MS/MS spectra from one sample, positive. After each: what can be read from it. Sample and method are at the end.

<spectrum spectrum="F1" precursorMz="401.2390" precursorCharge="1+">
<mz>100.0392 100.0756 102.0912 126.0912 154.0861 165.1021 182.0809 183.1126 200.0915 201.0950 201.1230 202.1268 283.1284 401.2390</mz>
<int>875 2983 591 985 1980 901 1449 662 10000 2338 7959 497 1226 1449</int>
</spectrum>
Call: Ion formula probably C18H33N4O6+. Possibly formed in the source. RT 2.6 min.
Annotated peaks: 100.0392 C4H6NO2+; 100.0756 C5H10NO+; 102.0912 C5H12NO+; 126.0912 C7H12NO+; 154.0861 C8H12NO2+; 165.1021 C9H13N2O+; 182.0809 C9H12NO3+; 183.1126 C9H15N2O2+; 200.0915 C9H14NO4+; 283.1284 C13H19N2O5+; 401.2390 C18H33N4O6+ precursor

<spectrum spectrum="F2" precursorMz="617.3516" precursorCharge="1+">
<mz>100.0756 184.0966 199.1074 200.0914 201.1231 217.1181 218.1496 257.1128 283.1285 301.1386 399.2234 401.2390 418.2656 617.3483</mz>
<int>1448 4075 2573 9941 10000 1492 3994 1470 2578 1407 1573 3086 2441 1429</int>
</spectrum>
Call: Tentatively O=C1CCC(=O)N(O)CCCCCNC(=O)CCC(=O)N(O)CCCCCN(O)C(=O)CCC(=O)N(O)CCCCCN1 or a related isomer (C27H48N6O10, [M+H]+). Likely class: Macrolactams. RT 2.6 min.
Annotated peaks: 100.0756 C5H10NO+; 184.0966 C9H14NO3+; 199.1074 C9H15N2O3+; 200.0914 C9H14NO4+; 217.1181 C9H17N2O4+; 218.1496 C9H20N3O3+; 257.1128 C11H17N2O5+; 283.1285 C13H19N2O5+; 301.1386 C13H21N2O6+; 399.2234 C18H31N4O6+; 401.2390 C18H33N4O6+; 418.2656 C18H36N5O6+; 617.3483 C27H49N6O10+ precursor

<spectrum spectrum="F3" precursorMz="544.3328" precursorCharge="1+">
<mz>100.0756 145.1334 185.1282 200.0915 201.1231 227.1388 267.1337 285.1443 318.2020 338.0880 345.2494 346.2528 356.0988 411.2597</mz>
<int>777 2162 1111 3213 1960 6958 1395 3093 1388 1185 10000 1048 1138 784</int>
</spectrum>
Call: C25H46N5O8+; most likely C25H45N5O8 as [M+H]+. No structure assigned. Likely class: Fatty Acyls. This scan alone may not settle the call. RT 2.6 min.
Annotated peaks: 100.0756 C5H10NO+; 145.1334 C7H17N2O+; 185.1282 C9H17N2O2+; 200.0915 C9H14NO4+; 227.1388 C11H19N2O3+; 267.1337 C13H19N2O4+; 285.1443 C13H21N2O5+; 318.2020 C14H28N3O5+; 345.2494 C16H33N4O4+; 411.2597 C20H35N4O5+

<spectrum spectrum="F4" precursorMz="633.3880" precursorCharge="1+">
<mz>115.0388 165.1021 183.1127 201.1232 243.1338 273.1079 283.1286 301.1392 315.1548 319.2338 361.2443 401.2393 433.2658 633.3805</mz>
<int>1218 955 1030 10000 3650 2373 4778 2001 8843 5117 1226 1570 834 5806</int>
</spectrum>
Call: Fragments with one fitting formula: 165.1021 C9H13N2O+, 115.0388 C5H7O3+. No formula scored well. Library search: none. RT 2.6 min.

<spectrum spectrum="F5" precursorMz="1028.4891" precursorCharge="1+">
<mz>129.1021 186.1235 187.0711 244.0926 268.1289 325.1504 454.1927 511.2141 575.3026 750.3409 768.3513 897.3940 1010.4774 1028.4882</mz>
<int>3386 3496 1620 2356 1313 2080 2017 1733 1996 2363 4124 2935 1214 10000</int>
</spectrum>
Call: Mass differences fit H2O to 1010.4774. Fragments with one fitting formula: 129.1021 C6H13N2O+. No formula scored well. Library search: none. RT 2.6 min.

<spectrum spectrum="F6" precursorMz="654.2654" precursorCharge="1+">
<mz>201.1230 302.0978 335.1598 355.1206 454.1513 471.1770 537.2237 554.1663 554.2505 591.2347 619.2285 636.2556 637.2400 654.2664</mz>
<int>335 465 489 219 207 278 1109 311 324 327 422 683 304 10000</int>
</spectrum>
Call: Mass differences fit NH3 to 637.2400, H2O to 636.2556, H2O + NH3 to 619.2285. Ranked ion formulas (unconfirmed): C33H40N3O11+, score 0.87. If right, neutral C33H39N3O11, [M+H]+. Assuming C33H40N3O11+: fragments: 637.2400 C33H37N2O11+, 636.2556 C33H38N3O10+, 619.2285 C33H35N2O10+, 591.2347 C32H35N2O9+, 554.1663 C28H28NO11+, 537.2237 C29H33N2O8+, 471.1770 C24H27N2O8+, 335.1598 C17H23N2O5+, 302.0978 C11H16N3O7+. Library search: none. RT 2.7 min.

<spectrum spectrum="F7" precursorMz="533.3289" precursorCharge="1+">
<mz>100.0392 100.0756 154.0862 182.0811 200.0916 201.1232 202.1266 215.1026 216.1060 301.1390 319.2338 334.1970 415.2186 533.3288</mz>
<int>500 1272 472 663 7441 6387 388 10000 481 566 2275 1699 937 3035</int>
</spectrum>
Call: C23H45N6O8+; most likely C23H44N6O8 as [M+H]+. No structure assigned. Likely class: Fatty Acyls. RT 2.7 min.
Annotated peaks: 100.0392 C4H6NO2+; 100.0756 C5H10NO+; 154.0862 C8H12NO2+; 182.0811 C9H12NO3+; 200.0916 C9H14NO4+; 215.1026 C9H15N2O4+; 301.1390 C13H21N2O6+; 319.2338 C14H31N4O4+; 334.1970 C14H28N3O6+; 415.2186 C18H31N4O7+; 533.3288 C23H45N6O8+ precursor
Possible structures for C23H44N6O8 [M+H]+ (probability): 0.30 NCCCCCN(O)C(=O)CCC(=O)NCCCCCN(O)C(=O)CCC(=O)NCCCCC[N+](=O)[O-]; 0.04 NCCCCCN(O)C(=O)CCC(O)=NCCCCCN(O)C(=O)CCC(O)=NCCCCN(O)C=O (in silico); 0.66 something else

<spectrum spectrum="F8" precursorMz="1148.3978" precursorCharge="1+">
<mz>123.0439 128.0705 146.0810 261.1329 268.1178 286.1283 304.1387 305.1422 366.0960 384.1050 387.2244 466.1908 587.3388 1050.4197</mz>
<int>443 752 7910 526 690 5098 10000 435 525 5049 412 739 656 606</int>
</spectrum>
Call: Fragments with one fitting formula: 146.0810 C6H12NO3+, 128.0705 C6H10NO2+. No formula scored well. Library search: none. RT 2.7 min.

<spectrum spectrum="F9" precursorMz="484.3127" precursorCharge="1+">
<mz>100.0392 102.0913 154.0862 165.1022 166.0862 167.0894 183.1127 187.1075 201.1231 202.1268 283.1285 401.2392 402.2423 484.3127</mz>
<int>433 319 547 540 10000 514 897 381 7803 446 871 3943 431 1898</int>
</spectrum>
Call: C23H42N5O6+; most likely C23H41N5O6 as [M+H]+. No structure assigned. RT 2.7 min.
Annotated peaks: 100.0392 C4H6NO2+; 154.0862 C8H12NO2+; 165.1022 C9H13N2O+; 166.0862 C9H12NO2+; 183.1127 C9H15N2O2+; 283.1285 C13H19N2O5+; 401.2392 C18H33N4O6+ (loss of C5H9N); 484.3127 C23H42N5O6+ precursor

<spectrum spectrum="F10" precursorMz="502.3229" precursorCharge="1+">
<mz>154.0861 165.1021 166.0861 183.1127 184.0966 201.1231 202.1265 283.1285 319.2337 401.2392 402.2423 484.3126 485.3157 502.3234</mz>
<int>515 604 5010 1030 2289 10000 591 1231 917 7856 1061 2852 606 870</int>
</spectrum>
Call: [M+H]+ of C23H43N5O7, probably NCCCCCN(O)C(=O)CCC(=O)NCCCCCN(O)C(=O)CCC(=O)NCCCCC=O. Likely class: Fatty Acyls. RT 2.7 min.
Annotated peaks: 154.0861 C8H12NO2+; 165.1021 C9H13N2O+; 166.0861 C9H12NO2+; 183.1127 C9H15N2O2+; 184.0966 C9H14NO3+ (piece *C(=O)CCC(=O)NCCCCC=O); 283.1285 C13H19N2O5+; 319.2337 C14H31N4O4+ (piece *N(O)CCCCCNC(=O)CCC(=O)N(O)CCCCCN); 401.2392 C18H33N4O6+ (piece *C(=O)CCC(=O)N(O)CCCCCNC(=O)CCC(=O)N(O)CCCCCN); 484.3126 C23H42N5O6+ (loss of H2O); 502.3234 C23H44N5O7+ precursor
Possible structures for C23H43N5O7 [M+H]+ (probability): 0.71 NCCCCCN(O)C(=O)CCC(=O)NCCCCCN(O)C(=O)CCC(=O)NCCCCC=O; 0.29 something else

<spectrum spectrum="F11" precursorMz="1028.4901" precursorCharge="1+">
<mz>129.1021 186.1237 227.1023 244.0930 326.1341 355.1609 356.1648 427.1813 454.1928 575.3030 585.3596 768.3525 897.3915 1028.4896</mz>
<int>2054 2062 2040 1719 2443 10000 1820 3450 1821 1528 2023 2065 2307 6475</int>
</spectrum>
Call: Fragments with one fitting formula: 129.1021 C6H13N2O+. No formula scored well. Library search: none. RT 2.7 min.

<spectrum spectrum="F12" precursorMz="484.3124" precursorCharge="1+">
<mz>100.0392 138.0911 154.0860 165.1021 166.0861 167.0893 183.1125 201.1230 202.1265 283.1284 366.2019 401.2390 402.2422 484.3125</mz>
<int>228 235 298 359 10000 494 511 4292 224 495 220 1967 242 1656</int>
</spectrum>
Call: C23H42N5O6+; most likely C23H41N5O6 as [M+H]+. No structure assigned. RT 2.8 min.
Annotated peaks: 166.0861 C9H12NO2+; 183.1125 C9H15N2O2+; 283.1284 C13H19N2O5+; 401.2390 C18H33N4O6+ (loss of C5H9N); 484.3125 C23H42N5O6+ precursor

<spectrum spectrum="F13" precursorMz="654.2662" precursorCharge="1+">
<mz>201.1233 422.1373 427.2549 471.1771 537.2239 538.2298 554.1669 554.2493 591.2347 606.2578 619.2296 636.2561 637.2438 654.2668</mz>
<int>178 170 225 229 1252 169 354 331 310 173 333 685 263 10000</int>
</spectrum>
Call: Mass differences fit H2O to 636.2561, H2O + NH3 to 619.2296. No formula scored well. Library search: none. RT 2.9 min.

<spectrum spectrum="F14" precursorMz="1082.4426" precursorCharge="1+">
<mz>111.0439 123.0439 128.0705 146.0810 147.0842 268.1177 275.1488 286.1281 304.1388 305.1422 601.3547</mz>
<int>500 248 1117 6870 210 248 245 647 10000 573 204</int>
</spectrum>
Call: Fragments with one fitting formula: 146.0810 C6H12NO3+, 128.0705 C6H10NO2+. No formula scored well. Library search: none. RT 3.0 min.

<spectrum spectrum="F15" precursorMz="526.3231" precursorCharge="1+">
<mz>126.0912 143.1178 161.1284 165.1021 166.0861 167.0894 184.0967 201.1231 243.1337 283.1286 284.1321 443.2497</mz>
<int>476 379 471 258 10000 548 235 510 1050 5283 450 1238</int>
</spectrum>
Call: C25H44N5O7+; most likely C25H43N5O7 as [M+H]+. No structure assigned. RT 3.0 min.
Annotated peaks: 126.0912 C7H12NO+; 161.1284 C7H17N2O2+; 166.0861 C9H12NO2+; 243.1337 C11H19N2O4+; 283.1286 C13H19N2O5+; 443.2497 C20H35N4O7+ (loss of C5H9N)

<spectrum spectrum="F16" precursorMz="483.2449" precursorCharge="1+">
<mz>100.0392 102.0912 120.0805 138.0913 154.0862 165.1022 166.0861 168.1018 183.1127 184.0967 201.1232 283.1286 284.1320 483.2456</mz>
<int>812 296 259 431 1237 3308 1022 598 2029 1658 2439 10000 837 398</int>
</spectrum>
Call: Ion formula probably C22H35N4O8+. RT 3.1 min.
Annotated peaks: 100.0392 C4H6NO2+; 138.0913 C8H12NO+; 154.0862 C8H12NO2+; 165.1022 C9H13N2O+; 166.0861 C9H12NO2+; 168.1018 C9H14NO2+; 183.1127 C9H15N2O2+; 184.0967 C9H14NO3+; 283.1286 C13H19N2O5+; 483.2456 C22H35N4O8+ precursor

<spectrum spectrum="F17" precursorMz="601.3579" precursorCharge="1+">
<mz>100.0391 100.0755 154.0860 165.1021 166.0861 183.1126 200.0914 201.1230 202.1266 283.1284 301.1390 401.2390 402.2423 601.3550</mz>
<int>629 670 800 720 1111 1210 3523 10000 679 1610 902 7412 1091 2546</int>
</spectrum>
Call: Fragments with one fitting formula: 166.0861 C9H12NO2+, 165.1021 C9H13N2O+, 154.0860 C8H12NO2+, 100.0755 C5H10NO+, 100.0391 C4H6NO2+. No formula scored well. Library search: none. RT 3.1 min.

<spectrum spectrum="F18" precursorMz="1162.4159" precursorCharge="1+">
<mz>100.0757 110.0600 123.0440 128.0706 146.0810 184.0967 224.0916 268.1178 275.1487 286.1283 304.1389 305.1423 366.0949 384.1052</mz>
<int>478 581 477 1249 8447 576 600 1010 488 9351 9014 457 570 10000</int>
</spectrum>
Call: Fragments with one fitting formula: 146.0810 C6H12NO3+, 128.0706 C6H10NO2+, 110.0600 C6H8NO+. No formula scored well. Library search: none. RT 3.1 min.

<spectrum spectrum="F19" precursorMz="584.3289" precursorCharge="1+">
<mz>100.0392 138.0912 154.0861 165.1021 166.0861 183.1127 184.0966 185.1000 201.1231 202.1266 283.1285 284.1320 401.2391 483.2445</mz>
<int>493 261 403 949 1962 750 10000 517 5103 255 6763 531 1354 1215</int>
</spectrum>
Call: C27H46N5O9+; most likely C27H45N5O9 as [M+H]+. No structure assigned. RT 3.1 min.
Annotated peaks: 100.0392 C4H6NO2+; 154.0861 C8H12NO2+; 165.1021 C9H13N2O+; 166.0861 C9H12NO2+; 183.1127 C9H15N2O2+; 184.0966 C9H14NO3+; 283.1285 C13H19N2O5+; 401.2391 C18H33N4O6+; 483.2445 C22H35N4O8+

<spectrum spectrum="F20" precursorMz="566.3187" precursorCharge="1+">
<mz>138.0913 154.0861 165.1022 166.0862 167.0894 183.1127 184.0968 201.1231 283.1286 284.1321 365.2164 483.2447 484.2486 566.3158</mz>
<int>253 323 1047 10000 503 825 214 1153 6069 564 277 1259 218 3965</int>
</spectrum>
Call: Ion formula probably C27H44N5O8+. This ion alone may not settle the call. RT 3.1 min.
Annotated peaks: 165.1022 C9H13N2O+; 166.0862 C9H12NO2+; 183.1127 C9H15N2O2+; 283.1286 C13H19N2O5+; 483.2447 C22H35N4O8+ (loss of C5H9N); 566.3158 C27H44N5O8+ precursor

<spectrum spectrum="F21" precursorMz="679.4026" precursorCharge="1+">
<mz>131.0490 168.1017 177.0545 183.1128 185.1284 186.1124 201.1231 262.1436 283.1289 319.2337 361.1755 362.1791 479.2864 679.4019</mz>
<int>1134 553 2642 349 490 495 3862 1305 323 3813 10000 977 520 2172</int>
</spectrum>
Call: Fragments with one fitting formula: 168.1017 C9H14NO2+. No formula scored well. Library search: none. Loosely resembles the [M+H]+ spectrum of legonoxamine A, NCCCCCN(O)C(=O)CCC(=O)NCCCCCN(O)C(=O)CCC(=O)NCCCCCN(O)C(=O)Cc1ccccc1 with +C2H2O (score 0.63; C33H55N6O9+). RT 3.2 min.

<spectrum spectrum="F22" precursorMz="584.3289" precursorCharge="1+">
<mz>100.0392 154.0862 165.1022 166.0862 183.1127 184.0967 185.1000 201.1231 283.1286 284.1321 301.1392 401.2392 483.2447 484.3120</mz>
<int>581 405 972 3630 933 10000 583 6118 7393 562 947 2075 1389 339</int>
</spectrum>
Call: C27H46N5O9+; most likely C27H45N5O9 as [M+H]+. No structure assigned. RT 3.2 min.
Annotated peaks: 100.0392 C4H6NO2+; 154.0862 C8H12NO2+; 165.1022 C9H13N2O+; 166.0862 C9H12NO2+; 183.1127 C9H15N2O2+; 184.0967 C9H14NO3+; 283.1286 C13H19N2O5+; 301.1392 C13H21N2O6+; 401.2392 C18H33N4O6+; 483.2447 C22H35N4O8+

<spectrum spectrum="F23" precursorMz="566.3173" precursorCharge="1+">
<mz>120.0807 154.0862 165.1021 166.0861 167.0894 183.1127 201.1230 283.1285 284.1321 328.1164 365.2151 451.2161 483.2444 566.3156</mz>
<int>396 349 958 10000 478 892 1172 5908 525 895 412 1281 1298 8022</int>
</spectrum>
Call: Ion formula probably C27H44N5O8+. This ion alone may not settle the call. RT 3.2 min.
Annotated peaks: 165.1021 C9H13N2O+; 166.0861 C9H12NO2+; 183.1127 C9H15N2O2+; 283.1285 C13H19N2O5+; 483.2444 C22H35N4O8+ (loss of C5H9N); 566.3156 C27H44N5O8+ precursor

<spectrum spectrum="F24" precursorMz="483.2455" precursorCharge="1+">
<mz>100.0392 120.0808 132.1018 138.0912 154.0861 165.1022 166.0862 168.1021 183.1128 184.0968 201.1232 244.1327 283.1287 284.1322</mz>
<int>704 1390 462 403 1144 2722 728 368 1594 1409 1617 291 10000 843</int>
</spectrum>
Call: Ion formula probably C22H35N4O8+. RT 3.3 min.
Annotated peaks: 100.0392 C4H6NO2+; 120.0808 C8H10N+; 132.1018 C6H14NO2+; 138.0912 C8H12NO+; 154.0861 C8H12NO2+; 165.1022 C9H13N2O+; 166.0862 C9H12NO2+; 183.1128 C9H15N2O2+; 184.0968 C9H14NO3+; 283.1287 C13H19N2O5+

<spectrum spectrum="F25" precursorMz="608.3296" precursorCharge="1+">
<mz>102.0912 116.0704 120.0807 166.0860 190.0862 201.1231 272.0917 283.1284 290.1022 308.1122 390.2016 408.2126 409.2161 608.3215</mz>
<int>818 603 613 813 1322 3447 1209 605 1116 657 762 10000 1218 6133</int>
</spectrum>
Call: Fragments with one fitting formula: 120.0807 C8H10N+, 116.0704 C5H10NO2+, 102.0912 C5H12NO+. No formula scored well. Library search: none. RT 3.3 min.

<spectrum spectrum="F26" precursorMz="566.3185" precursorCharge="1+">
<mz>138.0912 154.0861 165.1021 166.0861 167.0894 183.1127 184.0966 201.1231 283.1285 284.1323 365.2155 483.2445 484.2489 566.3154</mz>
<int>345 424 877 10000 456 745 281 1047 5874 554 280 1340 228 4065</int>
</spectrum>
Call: Ion formula probably C27H44N5O8+. This ion alone may not settle the call. RT 3.3 min.
Annotated peaks: 154.0861 C8H12NO2+; 165.1021 C9H13N2O+; 166.0861 C9H12NO2+; 183.1127 C9H15N2O2+; 283.1285 C13H19N2O5+; 483.2445 C22H35N4O8+ (loss of C5H9N); 566.3154 C27H44N5O8+ precursor

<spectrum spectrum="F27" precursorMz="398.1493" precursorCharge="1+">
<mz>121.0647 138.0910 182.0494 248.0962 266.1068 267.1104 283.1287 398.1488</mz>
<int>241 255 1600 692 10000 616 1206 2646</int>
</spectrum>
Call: [M+H]+ of C16H23N5O5S; best candidate, uncertain: 2-Methylthioribosyl-trans-zeatin, CSc1nc(NCC=C(C)CO)c2ncn(C3OC(CO)C(O)C3O)c2n1. RT 3.3 min.
Annotated peaks: 182.0494 C6H8N5S+; 248.0962 C11H14N5S+; 266.1068 C11H16N5OS+; 283.1287 C13H19N2O5+; 398.1488 C16H24N5O5S+ precursor
Possible structures for C16H23N5O5S [M+H]+ (probability): 0.68 2-Methylthioribosyl-trans-zeatin, CSc1nc(NCC=C(C)CO)c2ncn(C3OC(CO)C(O)C3O)c2n1; 0.32 something else

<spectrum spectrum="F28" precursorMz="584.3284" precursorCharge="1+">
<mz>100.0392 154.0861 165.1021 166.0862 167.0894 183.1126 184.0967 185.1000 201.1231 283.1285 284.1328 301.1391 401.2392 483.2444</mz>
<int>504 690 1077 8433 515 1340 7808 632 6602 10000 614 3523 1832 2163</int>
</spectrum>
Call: C27H46N5O9+; most likely C27H45N5O9 as [M+H]+. No structure assigned. RT 3.4 min.
Annotated peaks: 100.0392 C4H6NO2+; 154.0861 C8H12NO2+; 165.1021 C9H13N2O+; 166.0862 C9H12NO2+; 183.1126 C9H15N2O2+; 184.0967 C9H14NO3+; 283.1285 C13H19N2O5+; 301.1391 C13H21N2O6+; 401.2392 C18H33N4O6+; 483.2444 C22H35N4O8+

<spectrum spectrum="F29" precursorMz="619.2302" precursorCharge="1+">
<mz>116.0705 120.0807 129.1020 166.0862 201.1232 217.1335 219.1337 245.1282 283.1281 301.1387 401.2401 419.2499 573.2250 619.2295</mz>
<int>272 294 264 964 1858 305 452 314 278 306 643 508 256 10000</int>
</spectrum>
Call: Mass differences fit CH2O2 to 573.2250. Fragments with one fitting formula: 166.0862 C9H12NO2+, 129.1020 C6H13N2O+, 120.0807 C8H10N+, 116.0705 C5H10NO2+. Ranked ion formulas (unconfirmed): C21H39N4O17+, score 0.32. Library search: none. RT 3.4 min.

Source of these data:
Sample origin: Streptomyces sp.
Instrument: Q Exactive
Preparation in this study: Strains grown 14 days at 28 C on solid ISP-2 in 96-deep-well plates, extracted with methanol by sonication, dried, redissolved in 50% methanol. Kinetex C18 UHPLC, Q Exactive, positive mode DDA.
Study design: Culture extracts of about 100 Streptomyces strains grown on ISP-2 agar medium were profiled by untargeted LC-MS/MS to expand public MS/MS data on actinomycete natural products. The design is a survey of many strains, with no treatment comparison.
Sample metadata: extract: methanol; medium: ISP-2 agar; material: culture extract; method: C18 reversed phase, positive mode DDA, Q Exactive; time: 14 days
Dataset: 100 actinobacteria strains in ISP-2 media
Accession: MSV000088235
